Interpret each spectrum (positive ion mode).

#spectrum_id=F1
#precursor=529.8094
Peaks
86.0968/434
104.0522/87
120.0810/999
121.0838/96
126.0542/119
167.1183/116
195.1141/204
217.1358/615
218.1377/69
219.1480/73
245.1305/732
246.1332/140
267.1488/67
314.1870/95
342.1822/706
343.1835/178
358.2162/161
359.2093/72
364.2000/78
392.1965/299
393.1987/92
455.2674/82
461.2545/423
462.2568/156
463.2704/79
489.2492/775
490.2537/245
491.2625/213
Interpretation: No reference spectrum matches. Formula: undetermined. Small ions: 167.1183 C9H15N2O+, 120.0810 C8H10N+, 86.0968 C5H12N+. Possible markers: 120.0810 (phenylalanine immonium), 86.0968 (leucine or isoleucine immonium). tR 445 s.

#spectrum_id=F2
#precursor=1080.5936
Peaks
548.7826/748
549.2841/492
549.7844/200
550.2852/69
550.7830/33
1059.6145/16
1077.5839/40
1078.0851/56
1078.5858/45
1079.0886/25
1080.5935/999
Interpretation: Ion formula probably C56H83N9NaO9S+. Another ion of the same compound would help confirm this. Some main peaks are unassigned, so the spectrum may be mixed. tR 446 s.

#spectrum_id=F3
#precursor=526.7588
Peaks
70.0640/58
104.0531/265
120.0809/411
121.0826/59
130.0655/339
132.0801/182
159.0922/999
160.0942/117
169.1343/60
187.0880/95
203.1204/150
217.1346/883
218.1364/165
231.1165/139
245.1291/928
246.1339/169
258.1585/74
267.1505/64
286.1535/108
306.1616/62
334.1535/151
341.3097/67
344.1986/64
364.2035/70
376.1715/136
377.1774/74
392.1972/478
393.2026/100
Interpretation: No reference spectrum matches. Formula: undetermined. Small ions: 169.1343 C9H17N2O+, 159.0922 C10H11N2+, 130.0655 C9H8N+, 120.0809 C8H10N+. Possible markers: 159.0922 (tryptophan immonium), 130.0655 (indole methylene), 120.0809 (phenylalanine immonium). tR 449 s.

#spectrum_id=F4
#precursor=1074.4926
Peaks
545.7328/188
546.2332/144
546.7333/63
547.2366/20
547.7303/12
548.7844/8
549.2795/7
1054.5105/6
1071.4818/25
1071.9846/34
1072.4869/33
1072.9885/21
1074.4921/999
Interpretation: The ion is C55H73N9NaO8S2+. Another ion of the same compound would help confirm this. tR 451 s.

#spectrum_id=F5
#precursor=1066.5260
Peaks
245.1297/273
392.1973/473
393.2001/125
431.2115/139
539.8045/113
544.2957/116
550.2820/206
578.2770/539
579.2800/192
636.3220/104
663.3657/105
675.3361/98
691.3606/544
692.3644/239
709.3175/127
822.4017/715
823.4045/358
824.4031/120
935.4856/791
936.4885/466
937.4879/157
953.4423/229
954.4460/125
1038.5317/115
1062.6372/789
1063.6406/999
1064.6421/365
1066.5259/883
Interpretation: Ion C56H76N9O8S2+, likely [M+H]+ of C56H75N9O8S2; structure open. Confidence 0.86. tR 460 s.
Assigned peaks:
  953.4423 C50H65N8O7S2+
  1038.5317 C55H76N9O7S2+ (loss of CO)
  1066.5259 C56H76N9O8S2+ precursor
Ranked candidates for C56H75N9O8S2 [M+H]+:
  CCC(C)C1NC(=O)C(Cc2c[nH]c3ccccc23)NC(=O)C(Cc2ccccc2)NC(=O)C(Cc2ccccc2)NC(=O)C2CCCN2C(=O)C(CCSC)NC(=O)C(C(C)CC)NC(=O)C(CCSC)NC1=O (in silico), p=0.13
  CCC(C)C1N=C(O)C(Cc2c[nH]c3ccccc23)N=C(O)C(Cc2ccccc2)N=C(O)C(Cc2ccccc2)N=C(O)C2CCCN2C(=O)C(CCSC)N=C(O)C(CC(C)C)N=C(O)C(CCSC)N=C1O, p=0.05
  CCC(C)C1NC(=O)C(CCSC)NC(=O)C(CC(C)C)NC(=O)C(Cc2c[nH]c3ccccc23)NC(=O)C(Cc2ccccc2)NC(=O)C(Cc2ccccc2)NC(=O)C2CCCN2C(=O)C(CCSC)NC1=O (in silico), p=0.04
  something else, p=0.78

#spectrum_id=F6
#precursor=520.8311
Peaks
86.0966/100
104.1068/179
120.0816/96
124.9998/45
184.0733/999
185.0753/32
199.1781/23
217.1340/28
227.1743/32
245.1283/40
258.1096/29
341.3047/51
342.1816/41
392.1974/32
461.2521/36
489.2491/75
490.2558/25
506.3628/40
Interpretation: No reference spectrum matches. Formula: undetermined. Small ions: 104.1068 C5H14NO+, 86.0966 C5H12N+. Possible markers: 104.1068 (choline). tR 461 s.

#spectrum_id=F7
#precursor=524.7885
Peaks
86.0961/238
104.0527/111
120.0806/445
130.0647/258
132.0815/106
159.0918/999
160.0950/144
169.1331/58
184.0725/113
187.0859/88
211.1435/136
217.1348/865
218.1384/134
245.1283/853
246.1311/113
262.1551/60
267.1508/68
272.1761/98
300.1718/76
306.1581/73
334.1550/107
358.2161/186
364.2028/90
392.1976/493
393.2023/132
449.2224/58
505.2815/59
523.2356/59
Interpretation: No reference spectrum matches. Formula: undetermined. Small ions: 159.0918 C10H11N2+, 132.0815 C9H10N+, 120.0806 C8H10N+, 86.0961 C5H12N+. Possible markers: 159.0918 (tryptophan immonium), 120.0806 (phenylalanine immonium). tR 471 s.

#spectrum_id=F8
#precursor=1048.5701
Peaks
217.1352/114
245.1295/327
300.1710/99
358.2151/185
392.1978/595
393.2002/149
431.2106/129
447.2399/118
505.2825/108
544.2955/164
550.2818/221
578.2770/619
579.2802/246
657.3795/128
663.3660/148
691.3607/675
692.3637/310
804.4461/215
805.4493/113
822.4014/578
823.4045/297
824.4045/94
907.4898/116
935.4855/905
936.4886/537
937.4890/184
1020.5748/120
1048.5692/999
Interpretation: Tentatively CCC(C)C1NC(=O)C(Cc2c[nH]c3ccccc23)NC(=O)C(Cc2ccccc2)NC(=O)C(Cc2ccccc2)NC(=O)C2CCCN2C(=O)C(CC(C)C)NC(=O)C(CC(C)C)NC(=O)C(CCSC)NC1=O or a related isomer (C57H77N9O8S, [M+H]+). Confidence 0.52. tR 472 s.
Assigned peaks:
  907.4898 C50H67N8O6S+
  935.4855 C51H67N8O7S+
  936.4886 C55H66N7O5S+
  1020.5748 C56H78N9O7S+ (loss of CO)
  1048.5692 C57H78N9O8S+ precursor
Ranked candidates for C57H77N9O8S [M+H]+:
  CCC(C)C1NC(=O)C(Cc2c[nH]c3ccccc23)NC(=O)C(Cc2ccccc2)NC(=O)C(Cc2ccccc2)NC(=O)C2CCCN2C(=O)C(CC(C)C)NC(=O)C(CC(C)C)NC(=O)C(CCSC)NC1=O, p=0.18
  CCC(C)C1NC(=O)C(Cc2c[nH]c3ccccc23)NC(=O)C(Cc2ccccc2)NC(=O)C(Cc2ccccc2)NC(=O)C2CCCN2C(=O)C(C(C)CC)NC(=O)C(C(C)CC)NC(=O)C(CCSC)NC1=O (in silico), p=0.08
  something else, p=0.74

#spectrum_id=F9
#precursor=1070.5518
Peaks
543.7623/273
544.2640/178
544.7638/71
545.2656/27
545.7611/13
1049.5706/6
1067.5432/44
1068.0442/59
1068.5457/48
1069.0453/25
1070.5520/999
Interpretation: Ion formula probably C57H77N9NaO8S+. Another ion of the same compound would help confirm this. tR 472 s.

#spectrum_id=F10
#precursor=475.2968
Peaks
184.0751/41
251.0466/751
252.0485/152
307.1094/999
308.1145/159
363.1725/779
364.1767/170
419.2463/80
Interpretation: Ion C28H44O4P+, likely [M+H]+ of C28H43O4P; structure open. Confidence 0.90. tR 503 s.
Assigned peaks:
  251.0466 C12H12O4P+
  307.1094 C16H20O4P+
  363.1725 C20H28O4P+
Ranked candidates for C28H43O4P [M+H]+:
  bis(2,4-ditert-butylphenyl) hydrogen phosphate, CC(C)(C)c1ccc(OP(=O)(O)Oc2ccc(C(C)(C)C)cc2C(C)(C)C)c(C(C)(C)C)c1, p=0.30
  bis(2,6-ditert-butylphenyl) hydrogen phosphate, CC(C)(C)c1cccc(C(C)(C)C)c1OP(=O)(O)Oc1c(C(C)(C)C)cccc1C(C)(C)C, p=0.07
  CC(C)(C)CC(C)(C)c1ccc(OP(=O)(O)Oc2ccc(C(C)(C)CC(C)(C)C)cc2)cc1, p=0.04
  bis(3,5-ditert-butylphenyl) hydrogen phosphate, CC(C)(C)c1cc(OP(=O)(O)Oc2cc(C(C)(C)C)cc(C(C)(C)C)c2)cc(C(C)(C)C)c1, p=0.03
  something else, p=0.56

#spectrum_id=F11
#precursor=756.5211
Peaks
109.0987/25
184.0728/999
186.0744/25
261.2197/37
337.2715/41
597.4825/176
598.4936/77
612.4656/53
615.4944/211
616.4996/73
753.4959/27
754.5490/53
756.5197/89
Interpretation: Ion formula probably C41H75NO9P+. A better scan would help confirm this. Confidence 0.82. tR 545 s.
Assigned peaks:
  184.0728 C5H15NO4P+
  756.5197 C41H75NO9P+ precursor

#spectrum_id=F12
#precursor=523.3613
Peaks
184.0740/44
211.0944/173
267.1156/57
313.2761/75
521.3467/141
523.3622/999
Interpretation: Ion formula probably C28H52NaO7+. tR 546 s.

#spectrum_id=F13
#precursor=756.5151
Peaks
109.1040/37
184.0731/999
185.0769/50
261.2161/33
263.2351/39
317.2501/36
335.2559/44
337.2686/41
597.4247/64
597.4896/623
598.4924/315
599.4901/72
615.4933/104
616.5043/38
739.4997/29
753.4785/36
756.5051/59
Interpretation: Ion formula probably C41H75NO9P+. Confidence 0.61. tR 547 s.
Assigned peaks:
  184.0731 C5H15NO4P+
  597.4896 C39H65O4+

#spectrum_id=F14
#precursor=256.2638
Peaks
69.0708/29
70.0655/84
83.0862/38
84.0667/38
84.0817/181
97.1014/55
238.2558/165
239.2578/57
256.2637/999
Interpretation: Ion formula probably C16H34NO+. This spectrum alone may not be enough to confirm it. Confidence 0.83. tR 551 s.
Assigned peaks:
  69.0708 C5H9+
  70.0655 C4H8N+
  83.0862 C6H11+
  84.0817 C5H10N+
  97.1014 C7H13+
  256.2637 C16H34NO+ precursor

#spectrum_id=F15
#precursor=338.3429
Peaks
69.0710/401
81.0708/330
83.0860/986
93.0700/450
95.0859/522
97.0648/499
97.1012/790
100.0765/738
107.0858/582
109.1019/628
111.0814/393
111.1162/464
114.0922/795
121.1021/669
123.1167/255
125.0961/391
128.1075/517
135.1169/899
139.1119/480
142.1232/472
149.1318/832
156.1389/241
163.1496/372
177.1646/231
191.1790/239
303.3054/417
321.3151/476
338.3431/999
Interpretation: Ion C22H44NO+, likely [M+H]+ of C22H43NO; structure open. Confidence 0.96. tR 586 s.
Assigned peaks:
  69.0710 C5H9+
  81.0708 C6H9+
  83.0860 C6H11+
  93.0700 C7H9+
  95.0859 C7H11+
  97.0648 C6H9O+
  97.1012 C7H13+
  100.0765 C5H10NO+
  107.0858 C8H11+
  109.1019 C8H13+
  111.0814 C7H11O+
  111.1162 C8H15+
  114.0922 C6H12NO+
  121.1021 C9H13+
  123.1167 C9H15+
  125.0961 C8H13O+
  128.1075 C7H14NO+
  135.1169 C10H15+
  139.1119 C9H15O+
  142.1232 C8H16NO+
  149.1318 C11H17+
  156.1389 C9H18NO+
  177.1646 C13H21+
  303.3054 C22H39+ (loss of H2O + NH3)
  321.3151 C22H41O+ (loss of NH3)
  338.3431 C22H44NO+ precursor

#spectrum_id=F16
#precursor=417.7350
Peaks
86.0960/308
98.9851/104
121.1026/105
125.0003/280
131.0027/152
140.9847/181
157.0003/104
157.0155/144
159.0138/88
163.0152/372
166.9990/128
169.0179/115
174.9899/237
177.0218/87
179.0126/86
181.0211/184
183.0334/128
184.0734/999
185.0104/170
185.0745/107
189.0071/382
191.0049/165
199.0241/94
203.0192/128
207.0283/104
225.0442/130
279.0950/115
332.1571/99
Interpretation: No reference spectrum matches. Formula: undetermined. tR 593 s.

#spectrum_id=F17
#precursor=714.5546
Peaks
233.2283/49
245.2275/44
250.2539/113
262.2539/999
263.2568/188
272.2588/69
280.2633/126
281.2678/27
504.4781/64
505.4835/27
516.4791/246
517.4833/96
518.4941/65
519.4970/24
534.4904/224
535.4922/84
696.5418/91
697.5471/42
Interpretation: Tentatively the lipid HexCer 34:2;O3 (C40H75NO9, [M+H]+). Confidence 0.53. tR 596 s.
Assigned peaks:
  245.2275 C18H29+
  250.2539 C17H32N+
  262.2539 C18H32N+
  272.2588 C16H34NO2+
  280.2633 C18H34NO+
  504.4781 C33H62NO2+
  516.4791 C34H62NO2+
  518.4941 C34H64NO2+
  534.4904 C34H64NO3+
  696.5418 C40H74NO8+ (loss of H2O)

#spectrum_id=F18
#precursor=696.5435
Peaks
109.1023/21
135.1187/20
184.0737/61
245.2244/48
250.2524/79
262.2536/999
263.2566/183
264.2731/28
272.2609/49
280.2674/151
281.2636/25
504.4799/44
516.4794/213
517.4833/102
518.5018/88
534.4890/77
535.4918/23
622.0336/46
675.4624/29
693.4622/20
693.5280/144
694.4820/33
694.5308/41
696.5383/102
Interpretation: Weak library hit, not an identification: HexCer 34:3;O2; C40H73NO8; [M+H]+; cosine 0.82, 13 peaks. Formula: undetermined. Neutral losses: C6H12O6 to 516.4794. tR 599 s.

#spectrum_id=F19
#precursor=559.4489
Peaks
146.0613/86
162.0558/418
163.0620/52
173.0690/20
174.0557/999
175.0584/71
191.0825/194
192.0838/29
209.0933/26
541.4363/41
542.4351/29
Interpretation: Ion C34H59N2O4+, likely [M+H]+ of C34H58N2O4; structure open. Confidence 0.77. tR 602 s.
Assigned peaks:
  162.0558 C9H8NO2+
  174.0557 C10H8NO2+
  191.0825 C10H11N2O2+
  541.4363 C34H57N2O3+ (loss of H2O)
Ranked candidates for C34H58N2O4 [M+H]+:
  CCCCCCCCCCCCCCCCCCCCCCCC(=O)NCCC1(O)C(=O)Nc2ccc(O)cc21 (in silico), p=0.17
  something else, p=0.83

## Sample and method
Source given for the study: food metagenome
Acquired on: maXis
Study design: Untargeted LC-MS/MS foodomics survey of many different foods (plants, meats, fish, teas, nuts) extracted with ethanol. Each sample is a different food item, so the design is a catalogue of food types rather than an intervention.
This injection: method: C18 RP-UHPLC, positive mode, Bruker maXis Impact; food type: Flax_seeds; extract: ethanol; material: golden flaxseed; setting: food
Data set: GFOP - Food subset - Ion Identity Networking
